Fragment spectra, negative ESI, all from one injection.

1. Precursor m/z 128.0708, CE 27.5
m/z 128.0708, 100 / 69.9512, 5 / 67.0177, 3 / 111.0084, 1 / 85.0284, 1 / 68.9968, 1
Precursor loses C3H9N to 68.9968.

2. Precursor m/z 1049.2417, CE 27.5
m/z 233.0663, 100 = C9H13O7- / 173.0448, 27 = C7H9O5- / 301.0352, 27 = C15H9O7- / 625.1414, 24 = C27H29O17- / 463.0883, 23 = C21H19O12- / 300.0275, 20 = C15H8O7-• / 379.1032, 14 = C18H19O9- / 191.0554, 13 = C7H11O6- / 271.0247, 10 / 319.0820, 10 = C16H15O7- / 151.0027, 9 / 93.0334, 5 / 255.0295, 5 / 145.0287, 5 = C9H5O2- / 178.9978, 5 / 299.0201, 4 / 155.0341, 3 / 163.0390, 3 / 119.0491, 3
Best ion formula, uncertain: C46H49O28-.

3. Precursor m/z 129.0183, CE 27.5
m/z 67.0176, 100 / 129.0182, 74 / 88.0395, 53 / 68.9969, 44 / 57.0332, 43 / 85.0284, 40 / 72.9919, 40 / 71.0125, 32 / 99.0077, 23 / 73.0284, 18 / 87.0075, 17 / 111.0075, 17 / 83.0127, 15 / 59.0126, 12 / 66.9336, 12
Precursor loses CH2O to 99.0077, C2H2O to 87.0075, CO2 to 85.0284, C2H4O2 to 68.9969.

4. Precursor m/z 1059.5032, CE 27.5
m/z 293.2126, 100 = C18H29O3- / 211.1336, 62 = C12H19O3- / 397.1354, 45 = C15H25O12- / 175.0242, 34 = C6H7O6- / 142.9978, 31 = C5H3O5- / 115.0027, 20 / 174.0165, 17 = C6H6O6-• / 609.2773, 16 = C27H45O15- / 87.0076, 15 / 941.4736, 14 = C47H73O19- (loss of C4H6O4) / 415.1461, 13 = C15H27O13- / 101.0233, 11 / 981.4689, 11 = C49H73O20- (loss of C2H6O3) / 112.9871, 10 = C4HO4- / 89.0233, 9 / 173.0087, 8 = C6H5O6- / 1041.4919, 8 = C51H77O22- (loss of H2O) / 113.0234, 7 / 223.1340, 7 = C13H19O3- / 195.1387, 7 = C12H19O2- / 999.4800, 6 = C49H75O21- (loss of C2H4O2) / 1059.4972, 5 = C51H79O23- (precursor) / 591.2664, 5 = C27H43O14- / 673.3452, 5 = C33H53O14- / 263.1289, 5 = C15H19O4- / 99.0075, 5 / 183.1389, 5 = C11H19O2- / 275.2013, 5 = C18H27O2-
Best ion formula, uncertain: C51H79O23-.

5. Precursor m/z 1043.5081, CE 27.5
m/z 211.1335, 100 = C12H19O3- / 277.2174, 70 = C18H29O2- / 397.1352, 60 = C15H25O12- / 142.9977, 40 / 175.0241, 38 = C6H7O6- / 174.0163, 23 = C6H6O6-• / 115.0027, 22 / 89.0232, 19 / 87.0076, 19 / 101.0233, 19 / 379.1244, 15 = C15H23O11- / 112.9870, 15 / 72.9919, 14 / 925.4788, 14 = C47H73O18- (loss of C4H6O4) / 965.4752, 13 = C49H73O19- (loss of C2H6O3) / 415.1469, 13 = C15H27O13- / 309.2071, 12 = C18H29O4- / 293.2126, 11 = C18H29O3- / 591.2671, 10 = C27H43O14- / 113.0234, 9 / 173.0083, 9 = C6H5O6- / 125.0234, 9 / 1025.4989, 8 = C51H77O21- (loss of H2O) / 99.0076, 7 / 235.0820, 7 = C9H15O7- / 609.2770, 7 = C27H45O15- / 85.0282, 6 / 183.1380, 6
Best ion formula, uncertain: C51H79O22-.

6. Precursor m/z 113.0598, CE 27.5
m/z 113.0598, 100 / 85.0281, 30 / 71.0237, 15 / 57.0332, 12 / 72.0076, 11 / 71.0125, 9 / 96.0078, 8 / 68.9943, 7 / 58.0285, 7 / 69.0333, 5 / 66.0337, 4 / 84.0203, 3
Precursor loses C2H4 to 85.0281, C3H6 to 71.0125.

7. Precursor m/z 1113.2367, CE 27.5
m/z 635.1619, 100 = C29H31O16- / 284.0327, 77 = C15H8O6-• / 255.0297, 64 / 227.0345, 32 = C13H7O4- / 636.1648, 9 / 285.0388, 9 / 256.0359, 5 / 300.0277, 3
Best ion formula, uncertain: C50H49O29-.

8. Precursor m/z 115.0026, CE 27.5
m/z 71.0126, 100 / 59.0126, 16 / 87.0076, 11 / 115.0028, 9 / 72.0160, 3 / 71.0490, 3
Precursor loses CO to 87.0076, CO2 to 71.0126.

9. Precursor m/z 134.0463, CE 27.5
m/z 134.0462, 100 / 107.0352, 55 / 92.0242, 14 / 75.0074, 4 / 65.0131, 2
Precursor loses HCN to 107.0352. Fragments with one fitting formula: 107.0352 C3H7O4-.

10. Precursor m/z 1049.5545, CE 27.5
m/z 211.1335, 100 = C12H19O3- / 283.2643, 83 = C18H35O2- / 397.1354, 57 = C15H25O12- / 175.0242, 41 = C6H7O6- / 142.9977, 38 / 174.0164, 22 = C6H6O6-• / 87.0075, 21 / 115.0026, 21 / 101.0232, 19 / 112.9870, 18 / 72.9919, 17 / 379.1244, 15 = C15H23O11- / 931.5232, 14 / 971.5257, 14 = C49H79O19- (loss of C2H6O3) / 89.0232, 13 / 99.0076, 12 / 113.0235, 11 / 681.4072, 11 = C33H61O14- / 173.0083, 10 = C6H5O6- / 591.2635, 10 / 1031.5403, 10 / 415.1467, 10 = C15H27O13- / 235.0819, 9 = C9H15O7- / 125.0237, 8 = C6H5O3- / 663.3956, 8 = C33H59O13- / 183.1385, 7 = C11H19O2- / 83.0126, 7 / 989.5293, 7
Best ion formula, uncertain: C51H85O22-.
Possible structures for C51H86O22 [M-H]- (probability): CC(CCC1(O)OC2CC3C4CCC5CC(OC6OC(CO)C(OC7OC(C)C(O)C(O)C7O)C(O)C6OC6OC(C)C(O)C(O)C6O)CCC5(C)C4CCC3(C)C2C1C)COC1OC(CO)C(O)C(O)C1O (0.14); none of these (0.86)

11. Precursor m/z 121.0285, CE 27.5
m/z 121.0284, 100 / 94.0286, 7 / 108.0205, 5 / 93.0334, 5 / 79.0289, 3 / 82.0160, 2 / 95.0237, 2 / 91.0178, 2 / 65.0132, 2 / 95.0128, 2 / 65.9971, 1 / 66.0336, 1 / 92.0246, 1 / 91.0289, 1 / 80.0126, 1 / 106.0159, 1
Precursor loses CO to 93.0334, CH2O to 91.0178. Fragments with one fitting formula: 108.0205 C4H2N3O-.

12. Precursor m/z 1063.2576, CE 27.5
m/z 609.1461, 100 = C27H29O16- / 300.0274, 64 = C15H8O7-• / 271.0247, 32 / 233.0663, 29 = C9H13O7- / 301.0347, 25 = C15H9O7- / 255.0297, 16 / 610.1497, 10 / 173.0448, 8 = C7H9O5- / 191.0553, 7 = C7H11O6- / 151.0027, 6 / 243.0295, 5 = C13H7O5- / 349.0926, 4 = C17H17O8- / 178.9978, 4
C47H51O28-; most likely C47H52O28 as [M-H]-. No structure assigned. Class: Flavonoids.

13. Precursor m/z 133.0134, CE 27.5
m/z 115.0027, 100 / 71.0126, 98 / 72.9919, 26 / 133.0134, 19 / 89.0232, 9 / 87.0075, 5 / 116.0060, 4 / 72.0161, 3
Precursor loses H2O to 115.0027, C2H4O2 to 72.9919.

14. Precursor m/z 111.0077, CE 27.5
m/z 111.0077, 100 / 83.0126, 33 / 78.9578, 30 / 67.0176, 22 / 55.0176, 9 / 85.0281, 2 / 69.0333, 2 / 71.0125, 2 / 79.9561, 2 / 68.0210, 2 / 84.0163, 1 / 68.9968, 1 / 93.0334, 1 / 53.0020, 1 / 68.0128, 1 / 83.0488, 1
Precursor loses CO to 83.0126, CO2 to 67.0176.

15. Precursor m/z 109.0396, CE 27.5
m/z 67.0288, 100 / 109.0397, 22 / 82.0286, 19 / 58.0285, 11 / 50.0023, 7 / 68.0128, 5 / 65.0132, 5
Precursor loses HCN to 82.0286, C2H2O to 67.0288.

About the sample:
Organism listed for the study: Albizia julibrissin
Acquired on: Q Exactive
Study: Reference metabolome of Albizia julibrissin, several tissues, redundant spectra removed
